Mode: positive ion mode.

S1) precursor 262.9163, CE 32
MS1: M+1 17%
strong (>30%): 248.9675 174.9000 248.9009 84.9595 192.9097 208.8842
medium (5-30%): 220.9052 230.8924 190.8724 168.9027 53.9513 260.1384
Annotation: Reads as inorganic or metal-containing ion. Estimated probability 0.80. Elutes at 6.6 min.

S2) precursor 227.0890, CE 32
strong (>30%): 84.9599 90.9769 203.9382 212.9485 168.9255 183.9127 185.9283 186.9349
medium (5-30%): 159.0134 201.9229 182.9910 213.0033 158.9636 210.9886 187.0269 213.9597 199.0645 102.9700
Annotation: Reads as inorganic or metal-containing ion. Estimated probability 0.80. The spectrum may be mixed. Elutes at 6.7 min.

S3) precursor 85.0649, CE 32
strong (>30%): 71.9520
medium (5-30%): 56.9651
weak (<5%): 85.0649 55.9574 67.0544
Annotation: Ion formula C5H9O+; adduct and structure open. Possibly formed in the source. The spectrum may be mixed. Elutes at 7.1 min.

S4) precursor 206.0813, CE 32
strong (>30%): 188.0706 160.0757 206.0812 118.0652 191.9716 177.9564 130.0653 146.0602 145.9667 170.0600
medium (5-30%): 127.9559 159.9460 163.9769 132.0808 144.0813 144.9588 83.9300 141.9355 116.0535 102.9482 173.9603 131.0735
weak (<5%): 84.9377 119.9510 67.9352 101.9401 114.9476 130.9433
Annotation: [M+H]+ of C11H11NO3, probably Indolelactic acid, O=C(O)C(O)Cc1c[nH]c2ccccc12. Likely class: Indoles and derivatives. Estimated probability 0.83. The spectrum may be mixed. Elutes at 7.2 min.
Structure candidates for C11H11NO3 [M+H]+, most likely first: Indolelactic acid, O=C(O)C(O)Cc1c[nH]c2ccccc12 0.83; other 0.17
Peak assignments: m/z 118.0652 C8H8N+ (*c1c[nH]c2ccccc12); m/z 130.0653 C9H8N+ indolylmethyl (quinolinium); m/z 132.0808 C9H10N+ (*Cc1c[nH]c2ccccc12); m/z 144.0813 C10H10N+ (CH2O3 lost); m/z 146.0602 C9H8NO+ (C2H4O2 lost); m/z 160.0757 C10H10NO+ (CH2O2 lost); m/z 170.0600 C11H8NO+ (2 H2O lost); m/z 188.0706 C11H10NO2+ (H2O lost); m/z 206.0812 C11H12NO3+ (precursor)

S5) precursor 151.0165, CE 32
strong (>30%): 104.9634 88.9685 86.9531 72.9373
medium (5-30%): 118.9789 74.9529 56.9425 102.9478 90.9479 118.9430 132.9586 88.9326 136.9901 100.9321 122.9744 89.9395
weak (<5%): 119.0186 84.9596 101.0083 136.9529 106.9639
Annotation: Reads as inorganic or metal-containing ion. Estimated probability 0.80. The spectrum may be mixed. Elutes at 6.9 min.

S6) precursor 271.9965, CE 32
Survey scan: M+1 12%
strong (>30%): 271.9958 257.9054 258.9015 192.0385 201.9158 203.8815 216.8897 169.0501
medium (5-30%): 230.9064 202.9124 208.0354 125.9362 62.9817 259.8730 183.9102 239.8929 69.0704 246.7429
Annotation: Reads as inorganic or metal-containing ion. Estimated probability 0.65. Elutes at 6.8 min.

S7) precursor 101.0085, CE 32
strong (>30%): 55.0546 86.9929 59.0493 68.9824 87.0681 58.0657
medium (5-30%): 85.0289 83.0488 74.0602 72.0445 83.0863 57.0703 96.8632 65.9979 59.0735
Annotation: Neutral losses: CH4O to 68.9824. No formula scored well. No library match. The spectrum may be mixed. Elutes at 6.9 min.

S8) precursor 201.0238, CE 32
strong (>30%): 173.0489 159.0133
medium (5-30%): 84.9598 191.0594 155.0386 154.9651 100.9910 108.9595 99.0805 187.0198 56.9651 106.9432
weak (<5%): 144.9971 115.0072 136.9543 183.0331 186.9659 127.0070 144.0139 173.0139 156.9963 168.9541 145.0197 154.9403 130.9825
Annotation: Neutral losses: C2H2O to 159.0133. No formula scored well. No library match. The spectrum may be mixed. Elutes at 7.1 min.

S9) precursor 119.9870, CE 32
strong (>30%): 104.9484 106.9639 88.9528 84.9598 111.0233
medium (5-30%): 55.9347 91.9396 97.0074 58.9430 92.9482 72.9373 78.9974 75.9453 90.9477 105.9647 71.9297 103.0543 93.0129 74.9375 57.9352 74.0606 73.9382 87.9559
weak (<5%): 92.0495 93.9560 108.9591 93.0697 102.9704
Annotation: Reads as inorganic or metal-containing ion. Estimated probability 0.80. The spectrum may be mixed. Elutes at 6.9 min.

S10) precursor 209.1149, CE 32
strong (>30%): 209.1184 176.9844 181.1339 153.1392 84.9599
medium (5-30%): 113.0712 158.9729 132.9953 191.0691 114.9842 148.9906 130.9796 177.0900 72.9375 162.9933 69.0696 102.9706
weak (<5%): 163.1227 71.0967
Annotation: Fragments with one fitting formula: 163.1227 C10H15N2+, 69.0696 C5H9+. No formula scored well. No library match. The spectrum may be mixed. Elutes at 7.1 min.

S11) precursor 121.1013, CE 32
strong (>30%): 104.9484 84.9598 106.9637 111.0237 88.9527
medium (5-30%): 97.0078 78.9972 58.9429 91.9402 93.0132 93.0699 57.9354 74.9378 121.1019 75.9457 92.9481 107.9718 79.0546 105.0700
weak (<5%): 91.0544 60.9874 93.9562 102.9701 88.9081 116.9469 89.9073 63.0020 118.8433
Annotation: Reads as inorganic or metal-containing ion. Estimated probability 0.80. The spectrum may be mixed. Elutes at 6.9 min.

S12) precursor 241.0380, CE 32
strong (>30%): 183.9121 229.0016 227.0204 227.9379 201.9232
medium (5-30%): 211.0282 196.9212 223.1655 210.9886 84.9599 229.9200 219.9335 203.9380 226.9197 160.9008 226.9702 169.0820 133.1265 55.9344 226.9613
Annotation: Reads as metal adduct ion. Estimated probability 0.59. The spectrum may be mixed. Elutes at 6.9 min.

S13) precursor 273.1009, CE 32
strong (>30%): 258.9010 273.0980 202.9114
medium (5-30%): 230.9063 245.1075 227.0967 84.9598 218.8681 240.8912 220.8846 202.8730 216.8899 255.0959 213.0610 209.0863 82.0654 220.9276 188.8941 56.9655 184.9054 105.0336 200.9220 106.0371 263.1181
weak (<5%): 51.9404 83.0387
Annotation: Fragments with one fitting formula: 82.0654 C5H8N+. No formula scored well. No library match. The spectrum may be mixed. Elutes at 6.5 min.

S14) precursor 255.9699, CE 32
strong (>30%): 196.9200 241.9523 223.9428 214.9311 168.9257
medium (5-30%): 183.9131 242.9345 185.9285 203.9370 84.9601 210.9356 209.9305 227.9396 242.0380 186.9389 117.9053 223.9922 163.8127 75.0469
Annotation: Reads as inorganic or metal-containing ion. Estimated probability 0.80. The spectrum may be mixed. Elutes at 6.8 min.

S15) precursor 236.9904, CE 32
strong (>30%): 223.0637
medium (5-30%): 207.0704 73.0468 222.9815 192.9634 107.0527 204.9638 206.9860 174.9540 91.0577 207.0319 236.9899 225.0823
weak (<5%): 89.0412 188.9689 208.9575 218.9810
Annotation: Reads as siloxane background ion. Estimated probability 0.95. The spectrum may be mixed. Elutes at 6.9 min.

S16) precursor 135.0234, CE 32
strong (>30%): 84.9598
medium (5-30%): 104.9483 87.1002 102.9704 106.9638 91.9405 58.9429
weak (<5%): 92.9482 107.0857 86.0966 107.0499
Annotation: Reads as inorganic or metal-containing ion. Estimated probability 0.80. The spectrum may be mixed. Elutes at 6.7 min.

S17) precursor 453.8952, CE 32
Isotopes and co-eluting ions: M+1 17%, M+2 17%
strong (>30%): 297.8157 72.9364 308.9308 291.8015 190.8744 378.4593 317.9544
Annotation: Reads as inorganic or metal-containing ion. Estimated probability 0.65. Elutes at 6.6 min.

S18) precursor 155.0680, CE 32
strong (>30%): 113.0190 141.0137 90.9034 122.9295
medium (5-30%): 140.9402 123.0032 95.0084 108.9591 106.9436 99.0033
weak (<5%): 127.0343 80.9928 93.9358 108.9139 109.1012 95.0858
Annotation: Best ion formula, uncertain: C6H12NaO3+. This spectrum alone may not be enough to confirm it. Some main peaks are unassigned, so the spectrum may be mixed. The spectrum may be mixed. Elutes at 6.8 min.

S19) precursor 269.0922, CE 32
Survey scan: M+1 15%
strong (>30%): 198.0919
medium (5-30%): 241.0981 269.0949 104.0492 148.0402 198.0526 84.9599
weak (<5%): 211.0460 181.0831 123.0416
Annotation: [M+H]+ of C15H12N2O3, probably 5-(4-Hydroxyphenyl)-5-phenylhydantoin, O=C1NC(=O)C(c2ccccc2)(c2ccc(O)cc2)N1. Likely class: Azolidines. Estimated probability 0.85. Elutes at 6.7 min.
Structure candidates for C15H12N2O3 [M+H]+, most likely first: 5-(4-Hydroxyphenyl)-5-phenylhydantoin, O=C1NC(=O)C(c2ccccc2)(c2ccc(O)cc2)N1 0.85; 3'-HPPH, O=C1NC(=O)C(c2ccccc2)(c2cccc(O)c2)N1 0.07; other 0.08
Peak assignments: m/z 104.0492 C7H6N+ (C8H7NO3 lost); m/z 148.0402 C8H6NO2+ (C7H7NO lost); m/z 198.0919 C13H12NO+ (C2HNO2 lost); m/z 241.0981 C14H13N2O2+ (CO lost); m/z 269.0949 C15H13N2O3+ (precursor)

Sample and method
Sample origin: Homo sapiens
Mass spectrometer: Thermo Q Exactive HF-X Orbitrap
This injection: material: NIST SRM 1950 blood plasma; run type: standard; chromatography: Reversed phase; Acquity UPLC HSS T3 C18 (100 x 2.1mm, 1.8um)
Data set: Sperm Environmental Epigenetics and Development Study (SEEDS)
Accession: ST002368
